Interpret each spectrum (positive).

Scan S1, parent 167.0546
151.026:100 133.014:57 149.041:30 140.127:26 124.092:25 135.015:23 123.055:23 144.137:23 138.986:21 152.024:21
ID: Tentative composition C5H11O6+. A better scan would help confirm this. Observed at 18.6 min.

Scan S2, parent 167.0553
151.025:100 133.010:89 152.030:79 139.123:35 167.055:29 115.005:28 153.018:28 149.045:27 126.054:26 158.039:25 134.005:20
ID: Tentative composition C5H11O6+. A better scan would help confirm this. Some main peaks are unassigned, so the spectrum may be mixed. Observed at 18.5 min.

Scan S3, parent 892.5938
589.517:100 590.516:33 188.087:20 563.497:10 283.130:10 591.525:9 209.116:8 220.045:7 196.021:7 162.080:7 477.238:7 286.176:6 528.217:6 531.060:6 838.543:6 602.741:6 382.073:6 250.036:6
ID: Tentative composition C46H87NO13P+. A better scan would help confirm this. (p = 0.67). Observed at 18.9 min.
Assigned peaks: 838.543 C42H81NO13P+ (C4H6 lost); 590.516 C37H68NO4+; 528.217 C21H39NO12P+; 286.176 C11H29NO5P+; 250.036 C11H8NO6+; 220.045 C7H10NO7+; 209.116 C12H17O3+

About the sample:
Source given for the study: Colostethus panamansis
Mass spectrometer: maXis
This injection: medium: R2A broth; setting: dorsal skin; extract: ethyl acetate
Dataset: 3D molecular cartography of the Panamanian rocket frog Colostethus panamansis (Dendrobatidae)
